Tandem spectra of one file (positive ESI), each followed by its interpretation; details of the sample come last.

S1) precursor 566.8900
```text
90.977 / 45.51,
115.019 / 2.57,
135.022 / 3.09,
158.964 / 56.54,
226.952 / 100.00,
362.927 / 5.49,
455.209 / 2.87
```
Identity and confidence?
Likely inorganic or metal-containing ion. RT = 7.5 min

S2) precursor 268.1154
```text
87.044 / 50.15 C4H7O2+,
90.977 / 21.63,
101.060 / 56.74 C5H9O2+,
158.965 / 7.55,
172.097 / 65.14 C8H14NO3+,
186.113 / 100.00 C9H16NO3+,
194.079 / 4.52 C8H13NNaO3+,
208.095 / 6.84 C9H15NNaO3+,
268.115 / 20.39 precursor
```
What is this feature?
Ion C11H19NNaO5+, likely [M+Na]+ of C11H19NO5; structure open. Class: Carboxylic acids and derivatives. This ion alone may not settle the call. RT = 7.5 min

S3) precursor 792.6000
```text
128.946 / 2.14,
130.159 / 28.98 C8H20N+,
150.934 / 1.81,
187.015 / 1.97,
198.975 / 10.50,
368.887 / 2.22,
409.084 / 2.38,
561.727 / 2.18,
792.599 / 100.00 precursor
```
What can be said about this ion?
A weak lead: HexCer 38:2;O3, C44H83NO9, [M+Na]+. This ion alone may not settle the call. RT = 7.5 min

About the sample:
Species: Zea mays, Bacillus subtilis
Acquired on: Q-Exactive
Preparation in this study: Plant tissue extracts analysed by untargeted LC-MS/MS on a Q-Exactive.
Material: seed
Time: time point T3
Project: Corn Time Laps II
